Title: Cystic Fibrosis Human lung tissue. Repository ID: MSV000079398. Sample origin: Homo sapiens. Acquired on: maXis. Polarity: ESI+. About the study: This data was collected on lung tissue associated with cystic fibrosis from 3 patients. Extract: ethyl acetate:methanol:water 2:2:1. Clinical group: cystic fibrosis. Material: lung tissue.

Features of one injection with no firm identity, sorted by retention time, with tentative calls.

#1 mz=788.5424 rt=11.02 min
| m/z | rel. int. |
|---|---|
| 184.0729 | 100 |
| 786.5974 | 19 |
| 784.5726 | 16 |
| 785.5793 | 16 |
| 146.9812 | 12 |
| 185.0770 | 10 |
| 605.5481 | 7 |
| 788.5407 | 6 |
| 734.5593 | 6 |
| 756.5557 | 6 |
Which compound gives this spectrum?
Tentatively the lipid PC 34:3;O2 (C42H78NO10P, [M+H]+).

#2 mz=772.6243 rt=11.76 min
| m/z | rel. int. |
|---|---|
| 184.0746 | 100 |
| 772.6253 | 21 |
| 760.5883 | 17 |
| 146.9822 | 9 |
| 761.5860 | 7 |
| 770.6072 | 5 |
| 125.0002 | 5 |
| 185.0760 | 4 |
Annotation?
Ion C44H87NO7P+, likely [M+H]+ of C44H86NO7P; structure open. This scan alone may not settle the call.

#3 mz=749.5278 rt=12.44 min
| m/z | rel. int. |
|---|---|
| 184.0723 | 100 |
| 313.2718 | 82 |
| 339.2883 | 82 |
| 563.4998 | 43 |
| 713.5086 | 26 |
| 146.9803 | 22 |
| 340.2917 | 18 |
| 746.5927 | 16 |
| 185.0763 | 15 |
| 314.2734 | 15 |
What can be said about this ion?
Precursor loses 2 H2O to 713.5086.

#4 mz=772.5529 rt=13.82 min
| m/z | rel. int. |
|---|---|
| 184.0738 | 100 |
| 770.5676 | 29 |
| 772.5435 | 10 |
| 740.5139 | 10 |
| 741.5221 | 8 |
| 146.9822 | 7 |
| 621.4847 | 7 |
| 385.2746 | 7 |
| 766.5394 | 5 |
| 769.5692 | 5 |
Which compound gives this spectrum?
Tentatively the lipid PC 34:2;O2 (C42H80NO10P, [M+H-H2O]+).

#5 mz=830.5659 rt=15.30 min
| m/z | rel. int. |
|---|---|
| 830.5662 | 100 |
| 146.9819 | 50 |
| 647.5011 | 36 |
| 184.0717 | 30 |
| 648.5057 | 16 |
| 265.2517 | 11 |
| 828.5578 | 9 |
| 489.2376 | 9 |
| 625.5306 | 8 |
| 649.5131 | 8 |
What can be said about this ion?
Ion C46H82NNaO8P+, likely [M+Na]+ of C46H82NO8P; structure open. Class: Glycerophospholipids.
Peaks:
m/z 830.5662 C46H82NNaO8P+ (precursor)
m/z 489.2376 C25H39NaO6P+

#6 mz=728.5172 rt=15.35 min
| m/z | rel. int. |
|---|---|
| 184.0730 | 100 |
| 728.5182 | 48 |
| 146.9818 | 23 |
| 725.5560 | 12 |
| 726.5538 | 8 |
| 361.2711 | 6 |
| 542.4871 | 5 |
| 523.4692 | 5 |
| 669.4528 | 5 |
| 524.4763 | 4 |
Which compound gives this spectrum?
Ion C40H75NO8P+, likely [M+H]+ of C40H74NO8P; structure open. Class: Glycerophospholipids.
Peaks:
m/z 728.5182 C40H75NO8P+ (precursor)
m/z 669.4528 C37H66O8P+ loss of C3H9N
m/z 361.2711 C23H37O3+

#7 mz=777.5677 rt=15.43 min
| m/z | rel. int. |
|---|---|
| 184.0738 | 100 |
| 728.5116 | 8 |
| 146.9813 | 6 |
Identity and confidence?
Best ion formula, uncertain: C45H79NO7P+.

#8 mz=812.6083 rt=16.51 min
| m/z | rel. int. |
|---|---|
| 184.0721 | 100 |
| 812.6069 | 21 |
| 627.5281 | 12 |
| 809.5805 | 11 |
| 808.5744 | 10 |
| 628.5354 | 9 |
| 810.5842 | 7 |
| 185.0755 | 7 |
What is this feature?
Ion C46H87NO8P+, likely [M+H]+ of C46H86NO8P; structure open. Class: Glycerophospholipids. This scan alone may not settle the call.

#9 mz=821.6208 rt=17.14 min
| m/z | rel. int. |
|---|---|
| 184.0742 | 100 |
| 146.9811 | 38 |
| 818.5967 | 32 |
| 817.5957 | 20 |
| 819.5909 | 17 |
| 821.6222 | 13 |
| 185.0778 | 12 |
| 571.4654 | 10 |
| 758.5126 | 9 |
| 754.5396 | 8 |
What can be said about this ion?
Best ion formula, uncertain: C47H86N2O7P+. This ion alone may not settle the call.
